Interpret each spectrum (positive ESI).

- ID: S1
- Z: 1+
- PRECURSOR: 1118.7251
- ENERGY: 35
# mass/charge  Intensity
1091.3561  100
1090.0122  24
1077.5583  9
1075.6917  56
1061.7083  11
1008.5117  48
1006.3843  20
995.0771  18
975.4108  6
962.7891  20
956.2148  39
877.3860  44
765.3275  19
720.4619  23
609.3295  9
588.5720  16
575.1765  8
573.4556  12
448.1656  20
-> Best ion formula, uncertain: C60H96N9O11+. Another ion of the same compound would help confirm this. Some main peaks are unassigned, so the spectrum may be mixed. tR 46.4 min.

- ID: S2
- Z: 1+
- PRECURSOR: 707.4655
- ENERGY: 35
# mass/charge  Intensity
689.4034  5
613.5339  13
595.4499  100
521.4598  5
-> A weak lead: PA 35:3, C38H69O8P, [M+Na]+. Another ion of the same compound would help confirm this. tR 46.4 min.
Peak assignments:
521.4598 C33H61O4+

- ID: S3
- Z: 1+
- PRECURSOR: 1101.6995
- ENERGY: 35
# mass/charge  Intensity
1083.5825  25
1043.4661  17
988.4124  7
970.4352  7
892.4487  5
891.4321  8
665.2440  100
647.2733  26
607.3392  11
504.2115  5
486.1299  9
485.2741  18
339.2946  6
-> [M+H]+ of C60H92N8O11; a weak lead is Aureobasidin A, CCC(C)C1NC(=O)C2CCCN2C(=O)C(Cc2ccccc2)N(C)C(=O)C(Cc2ccccc2)NC(=O)C(C(C)C)N(C)C(=O)C(C(C)CC)OC(=O)C(C(C)(C)O)N(C)C(=O)C(CC(C)C)NC(=O)C(C(C)C)N(C)C1=O or something close to it. A better scan would help confirm this. tR 46.4 min.
Peak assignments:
339.2946 C16H35N8+
665.2440 C33H37N4O11+
Ranked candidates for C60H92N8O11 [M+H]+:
Aureobasidin A, CCC(C)C1NC(=O)C2CCCN2C(=O)C(Cc2ccccc2)N(C)C(=O)C(Cc2ccccc2)NC(=O)C(C(C)C)N(C)C(=O)C(C(C)CC)OC(=O)C(C(C)(C)O)N(C)C(=O)C(CC(C)C)NC(=O)C(C(C)C)N(C)C1=O 52%
CCC(C)C1OC(=O)C(C(C)(C)O)N(C)C(=O)C(CC(C)C)NC(=O)C(C(C)C)N(C)C(=O)C(CC(C)C)NC(=O)C2CCCN2C(=O)C(Cc2ccccc2)N(C)C(=O)C(Cc2ccccc2)NC(=O)C(C(C)C)N(C)C1=O 8%
something else 40%

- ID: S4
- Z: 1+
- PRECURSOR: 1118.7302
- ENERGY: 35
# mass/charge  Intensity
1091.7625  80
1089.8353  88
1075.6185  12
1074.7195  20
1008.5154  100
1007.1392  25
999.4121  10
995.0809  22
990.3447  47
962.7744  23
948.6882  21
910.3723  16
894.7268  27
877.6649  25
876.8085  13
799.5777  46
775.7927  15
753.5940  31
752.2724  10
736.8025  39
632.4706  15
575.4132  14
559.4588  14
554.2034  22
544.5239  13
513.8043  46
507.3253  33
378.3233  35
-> Best ion formula, uncertain: C60H96N9O11+. Another ion of the same compound would help confirm this. Some main peaks are unassigned, so the spectrum may be mixed. tR 46.4 min.

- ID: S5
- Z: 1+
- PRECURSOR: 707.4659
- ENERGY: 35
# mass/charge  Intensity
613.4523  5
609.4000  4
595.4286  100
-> A weak lead: PA 35:3, C38H69O8P, [M+Na]+. Another ion of the same compound would help confirm this. tR 46.4 min.

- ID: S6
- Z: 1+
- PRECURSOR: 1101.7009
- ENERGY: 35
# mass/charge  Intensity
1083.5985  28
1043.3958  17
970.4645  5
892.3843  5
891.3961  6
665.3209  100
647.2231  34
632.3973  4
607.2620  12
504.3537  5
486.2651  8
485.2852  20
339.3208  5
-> [M+H]+ of C60H92N8O11; a weak lead is Aureobasidin A, CCC(C)C1NC(=O)C2CCCN2C(=O)C(Cc2ccccc2)N(C)C(=O)C(Cc2ccccc2)NC(=O)C(C(C)C)N(C)C(=O)C(C(C)CC)OC(=O)C(C(C)(C)O)N(C)C(=O)C(CC(C)C)NC(=O)C(C(C)C)N(C)C1=O or something close to it. A better scan would help confirm this. tR 46.4 min.
Peak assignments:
339.3208 C18H39N6+
Ranked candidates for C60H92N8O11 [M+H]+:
Aureobasidin A, CCC(C)C1NC(=O)C2CCCN2C(=O)C(Cc2ccccc2)N(C)C(=O)C(Cc2ccccc2)NC(=O)C(C(C)C)N(C)C(=O)C(C(C)CC)OC(=O)C(C(C)(C)O)N(C)C(=O)C(CC(C)C)NC(=O)C(C(C)C)N(C)C1=O 52%
CCC(C)C1OC(=O)C(C(C)(C)O)N(C)C(=O)C(CC(C)C)NC(=O)C(C(C)C)N(C)C(=O)C(CC(C)C)NC(=O)C2CCCN2C(=O)C(Cc2ccccc2)N(C)C(=O)C(Cc2ccccc2)NC(=O)C(C(C)C)N(C)C1=O 8%
something else 40%

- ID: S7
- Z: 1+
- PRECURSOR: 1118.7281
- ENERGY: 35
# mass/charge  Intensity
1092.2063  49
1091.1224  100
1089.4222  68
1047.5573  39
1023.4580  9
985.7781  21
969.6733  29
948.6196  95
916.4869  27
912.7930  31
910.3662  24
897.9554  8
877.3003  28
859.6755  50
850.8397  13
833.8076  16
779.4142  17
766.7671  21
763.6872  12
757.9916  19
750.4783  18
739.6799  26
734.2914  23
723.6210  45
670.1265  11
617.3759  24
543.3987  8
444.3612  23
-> Best ion formula, uncertain: C60H96N9O11+. Another ion of the same compound would help confirm this. Some main peaks are unassigned, so the spectrum may be mixed. tR 46.4 min.

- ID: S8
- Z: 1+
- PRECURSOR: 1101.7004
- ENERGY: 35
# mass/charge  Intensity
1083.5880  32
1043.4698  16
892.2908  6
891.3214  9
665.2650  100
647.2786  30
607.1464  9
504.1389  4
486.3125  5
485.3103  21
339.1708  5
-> [M+H]+ of C60H92N8O11; a weak lead is Aureobasidin A, CCC(C)C1NC(=O)C2CCCN2C(=O)C(Cc2ccccc2)N(C)C(=O)C(Cc2ccccc2)NC(=O)C(C(C)C)N(C)C(=O)C(C(C)CC)OC(=O)C(C(C)(C)O)N(C)C(=O)C(CC(C)C)NC(=O)C(C(C)C)N(C)C1=O or something close to it. tR 46.4 min.
Peak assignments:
607.1464 C27H23N6O11+
Ranked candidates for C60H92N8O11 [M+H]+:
Aureobasidin A, CCC(C)C1NC(=O)C2CCCN2C(=O)C(Cc2ccccc2)N(C)C(=O)C(Cc2ccccc2)NC(=O)C(C(C)C)N(C)C(=O)C(C(C)CC)OC(=O)C(C(C)(C)O)N(C)C(=O)C(CC(C)C)NC(=O)C(C(C)C)N(C)C1=O 57%
something else 43%

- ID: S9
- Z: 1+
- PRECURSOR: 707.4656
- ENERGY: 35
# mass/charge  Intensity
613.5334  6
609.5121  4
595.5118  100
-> Best ion formula, uncertain: C38H69NaO8P+. Another ion of the same compound would help confirm this. Some main peaks are unassigned, so the spectrum may be mixed. tR 46.4 min.

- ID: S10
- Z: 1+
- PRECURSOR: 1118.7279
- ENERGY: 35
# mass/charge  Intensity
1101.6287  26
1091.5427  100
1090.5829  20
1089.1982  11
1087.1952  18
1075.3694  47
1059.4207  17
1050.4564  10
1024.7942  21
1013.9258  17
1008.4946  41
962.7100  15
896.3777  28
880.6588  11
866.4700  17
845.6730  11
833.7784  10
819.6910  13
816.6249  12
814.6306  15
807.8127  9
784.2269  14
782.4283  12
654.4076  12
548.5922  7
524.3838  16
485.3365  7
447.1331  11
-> Best ion formula, uncertain: C60H96N9O11+. Another ion of the same compound would help confirm this. Some main peaks are unassigned, so the spectrum may be mixed. tR 46.5 min.

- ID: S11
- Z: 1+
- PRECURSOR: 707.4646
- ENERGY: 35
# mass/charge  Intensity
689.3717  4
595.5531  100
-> Best ion formula, uncertain: C38H69NaO8P+. Another ion of the same compound would help confirm this. Some main peaks are unassigned, so the spectrum may be mixed. tR 46.5 min.

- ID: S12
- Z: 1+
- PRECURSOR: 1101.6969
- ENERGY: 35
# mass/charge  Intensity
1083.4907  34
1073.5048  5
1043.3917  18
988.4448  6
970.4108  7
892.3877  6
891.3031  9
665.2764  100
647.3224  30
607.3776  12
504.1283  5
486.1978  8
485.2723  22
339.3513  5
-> [M+H]+ of C60H92N8O11; a weak lead is Aureobasidin A, CCC(C)C1NC(=O)C2CCCN2C(=O)C(Cc2ccccc2)N(C)C(=O)C(Cc2ccccc2)NC(=O)C(C(C)C)N(C)C(=O)C(C(C)CC)OC(=O)C(C(C)(C)O)N(C)C(=O)C(CC(C)C)NC(=O)C(C(C)C)N(C)C1=O or something close to it. A better scan would help confirm this. tR 46.5 min.
Peak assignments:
339.3513 C20H43N4+
Ranked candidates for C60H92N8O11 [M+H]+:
Aureobasidin A, CCC(C)C1NC(=O)C2CCCN2C(=O)C(Cc2ccccc2)N(C)C(=O)C(Cc2ccccc2)NC(=O)C(C(C)C)N(C)C(=O)C(C(C)CC)OC(=O)C(C(C)(C)O)N(C)C(=O)C(CC(C)C)NC(=O)C(C(C)C)N(C)C1=O 52%
CCC(C)C1OC(=O)C(C(C)(C)O)N(C)C(=O)C(CC(C)C)NC(=O)C(C(C)C)N(C)C(=O)C(CC(C)C)NC(=O)C2CCCN2C(=O)C(Cc2ccccc2)N(C)C(=O)C(Cc2ccccc2)NC(=O)C(C(C)C)N(C)C1=O 9%
CCC(C)C1NC(=O)C2CCCN2C(=O)C(Cc2ccccc2)N(C)C(=O)C(Cc2ccccc2)NC(=O)C(C(C)C)N(C)C(=O)C(C(C)CC)OC(=O)C(C(O)CC)N(C)C(=O)C(CC(C)C)NC(=O)C(C(C)C)N(C)C1=O 5%
CCC(C)C1N=C(O)C2CCCN2C(=O)C(C(O)c2ccccc2)N(C)C(=O)C(Cc2ccccc2)N=C(O)C(C(C)C)N(C)C(=O)C(C(C)CC)OC(=O)C(C(C)C)N(C)C(=O)C(CC(C)C)N=C(O)C(C(C)C)N(C)C1=O 4%
something else 30%

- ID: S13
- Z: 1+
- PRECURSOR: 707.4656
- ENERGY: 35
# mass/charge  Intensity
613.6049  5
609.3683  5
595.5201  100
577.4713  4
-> Best ion formula, uncertain: C38H69NaO8P+. Another ion of the same compound would help confirm this. Some main peaks are unassigned, so the spectrum may be mixed. tR 46.5 min.

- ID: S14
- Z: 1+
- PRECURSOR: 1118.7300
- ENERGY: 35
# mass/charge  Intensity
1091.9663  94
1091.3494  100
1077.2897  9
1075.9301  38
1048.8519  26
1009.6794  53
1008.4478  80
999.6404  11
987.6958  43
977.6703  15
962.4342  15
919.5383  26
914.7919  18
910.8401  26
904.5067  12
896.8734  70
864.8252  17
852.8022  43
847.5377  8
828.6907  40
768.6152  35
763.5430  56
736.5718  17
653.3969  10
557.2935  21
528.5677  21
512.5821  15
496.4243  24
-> Best ion formula, uncertain: C60H96N9O11+. Another ion of the same compound would help confirm this. Some main peaks are unassigned, so the spectrum may be mixed. tR 46.5 min.

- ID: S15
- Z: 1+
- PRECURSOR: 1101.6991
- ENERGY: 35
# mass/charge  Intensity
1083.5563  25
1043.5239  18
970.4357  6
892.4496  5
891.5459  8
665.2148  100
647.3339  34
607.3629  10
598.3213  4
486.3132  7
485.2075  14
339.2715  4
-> [M+H]+ of C60H92N8O11; a weak lead is Aureobasidin A, CCC(C)C1NC(=O)C2CCCN2C(=O)C(Cc2ccccc2)N(C)C(=O)C(Cc2ccccc2)NC(=O)C(C(C)C)N(C)C(=O)C(C(C)CC)OC(=O)C(C(C)(C)O)N(C)C(=O)C(CC(C)C)NC(=O)C(C(C)C)N(C)C1=O or something close to it. A better scan would help confirm this. tR 46.5 min.
Peak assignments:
665.2148 C31H33N6O11+
Ranked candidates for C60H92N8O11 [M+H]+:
Aureobasidin A, CCC(C)C1NC(=O)C2CCCN2C(=O)C(Cc2ccccc2)N(C)C(=O)C(Cc2ccccc2)NC(=O)C(C(C)C)N(C)C(=O)C(C(C)CC)OC(=O)C(C(C)(C)O)N(C)C(=O)C(CC(C)C)NC(=O)C(C(C)C)N(C)C1=O 52%
CCC(C)C1OC(=O)C(C(C)(C)O)N(C)C(=O)C(CC(C)C)NC(=O)C(C(C)C)N(C)C(=O)C(CC(C)C)NC(=O)C2CCCN2C(=O)C(Cc2ccccc2)N(C)C(=O)C(Cc2ccccc2)NC(=O)C(C(C)C)N(C)C1=O 9%
CCC(C)C1NC(=O)C2CCCN2C(=O)C(Cc2ccccc2)N(C)C(=O)C(Cc2ccccc2)NC(=O)C(C(C)C)N(C)C(=O)C(C(C)CC)OC(=O)C(C(O)CC)N(C)C(=O)C(CC(C)C)NC(=O)C(C(C)C)N(C)C1=O 5%
CCC(C)C1N=C(O)C2CCCN2C(=O)C(C(O)c2ccccc2)N(C)C(=O)C(Cc2ccccc2)N=C(O)C(C(C)C)N(C)C(=O)C(C(C)CC)OC(=O)C(C(C)C)N(C)C(=O)C(CC(C)C)N=C(O)C(C(C)C)N(C)C1=O 4%
something else 30%

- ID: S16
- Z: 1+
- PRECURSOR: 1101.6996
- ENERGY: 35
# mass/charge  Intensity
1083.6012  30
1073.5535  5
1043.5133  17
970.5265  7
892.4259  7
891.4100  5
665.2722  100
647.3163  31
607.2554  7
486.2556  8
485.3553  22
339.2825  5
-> [M+H]+ of C60H92N8O11; a weak lead is Aureobasidin A, CCC(C)C1NC(=O)C2CCCN2C(=O)C(Cc2ccccc2)N(C)C(=O)C(Cc2ccccc2)NC(=O)C(C(C)C)N(C)C(=O)C(C(C)CC)OC(=O)C(C(C)(C)O)N(C)C(=O)C(CC(C)C)NC(=O)C(C(C)C)N(C)C1=O or something close to it. A better scan would help confirm this. tR 46.6 min.
Ranked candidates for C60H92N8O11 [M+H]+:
Aureobasidin A, CCC(C)C1NC(=O)C2CCCN2C(=O)C(Cc2ccccc2)N(C)C(=O)C(Cc2ccccc2)NC(=O)C(C(C)C)N(C)C(=O)C(C(C)CC)OC(=O)C(C(C)(C)O)N(C)C(=O)C(CC(C)C)NC(=O)C(C(C)C)N(C)C1=O 52%
something else 48%

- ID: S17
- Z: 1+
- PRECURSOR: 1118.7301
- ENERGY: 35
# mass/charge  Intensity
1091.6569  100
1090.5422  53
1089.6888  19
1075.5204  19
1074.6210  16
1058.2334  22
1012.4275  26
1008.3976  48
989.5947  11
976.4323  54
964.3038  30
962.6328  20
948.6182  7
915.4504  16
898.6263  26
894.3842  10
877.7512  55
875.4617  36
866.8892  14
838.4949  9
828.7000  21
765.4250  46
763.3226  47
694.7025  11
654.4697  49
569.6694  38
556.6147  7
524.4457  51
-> Best ion formula, uncertain: C60H96N9O11+. Another ion of the same compound would help confirm this. Some main peaks are unassigned, so the spectrum may be mixed. tR 46.6 min.

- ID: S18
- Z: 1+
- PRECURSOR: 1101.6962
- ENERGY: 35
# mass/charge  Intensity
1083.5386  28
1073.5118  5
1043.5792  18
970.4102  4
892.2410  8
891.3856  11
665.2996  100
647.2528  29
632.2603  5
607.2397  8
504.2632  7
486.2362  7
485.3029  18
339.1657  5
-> [M+H]+ of C60H92N8O11; a weak lead is Aureobasidin A, CCC(C)C1NC(=O)C2CCCN2C(=O)C(Cc2ccccc2)N(C)C(=O)C(Cc2ccccc2)NC(=O)C(C(C)C)N(C)C(=O)C(C(C)CC)OC(=O)C(C(C)(C)O)N(C)C(=O)C(CC(C)C)NC(=O)C(C(C)C)N(C)C1=O or something close to it. Class: Peptidomimetics. A better scan would help confirm this. tR 46.6 min.
Ranked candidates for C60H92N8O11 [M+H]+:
Aureobasidin A, CCC(C)C1NC(=O)C2CCCN2C(=O)C(Cc2ccccc2)N(C)C(=O)C(Cc2ccccc2)NC(=O)C(C(C)C)N(C)C(=O)C(C(C)CC)OC(=O)C(C(C)(C)O)N(C)C(=O)C(CC(C)C)NC(=O)C(C(C)C)N(C)C1=O 52%
CCC(C)C1OC(=O)C(C(C)(C)O)N(C)C(=O)C(CC(C)C)NC(=O)C(C(C)C)N(C)C(=O)C(CC(C)C)NC(=O)C2CCCN2C(=O)C(Cc2ccccc2)N(C)C(=O)C(Cc2ccccc2)NC(=O)C(C(C)C)N(C)C1=O 11%
CCC(C)C1NC(=O)C2CCCN2C(=O)C(Cc2ccccc2)N(C)C(=O)C(Cc2ccccc2)NC(=O)C(C(C)C)N(C)C(=O)C(C(C)CC)OC(=O)C(C(O)CC)N(C)C(=O)C(CC(C)C)NC(=O)C(C(C)C)N(C)C1=O 5%
CCC(C)C1NC(=O)C2CCCN2C(=O)C(Cc2ccccc2)N(C)C(=O)C(Cc2ccccc2)NC(=O)C(C(C)C)N(C)C(=O)C(C(C)CC)OC(=O)C(C(C)CO)N(C)C(=O)C(CC(C)C)NC(=O)C(C(C)C)N(C)C1=O 4%
CCC(C)C1N=C(O)C2CCCN2C(=O)C(C(O)c2ccccc2)N(C)C(=O)C(Cc2ccccc2)N=C(O)C(C(C)C)N(C)C(=O)C(C(C)CC)OC(=O)C(C(C)C)N(C)C(=O)C(CC(C)C)N=C(O)C(C(C)C)N(C)C1=O 3%
something else 25%

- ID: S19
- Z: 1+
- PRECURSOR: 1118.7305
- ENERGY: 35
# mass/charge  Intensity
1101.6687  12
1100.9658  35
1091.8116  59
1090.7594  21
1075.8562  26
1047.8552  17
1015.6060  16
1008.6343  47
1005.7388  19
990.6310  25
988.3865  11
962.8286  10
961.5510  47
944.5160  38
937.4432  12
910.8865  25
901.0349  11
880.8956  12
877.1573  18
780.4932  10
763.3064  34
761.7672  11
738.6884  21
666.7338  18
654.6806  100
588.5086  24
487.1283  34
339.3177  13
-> Best ion formula, uncertain: C60H96N9O11+. Another ion of the same compound would help confirm this. tR 46.6 min.

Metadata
Organism listed for the study: Brassica oleracea var. capitata
Acquired on: LTQ-FT (Thermo Fisher Scientific)
Run details: tissue: leaf; organism: Brassica oleracea var. capitata; cultivar: Satsuki Jouou
Data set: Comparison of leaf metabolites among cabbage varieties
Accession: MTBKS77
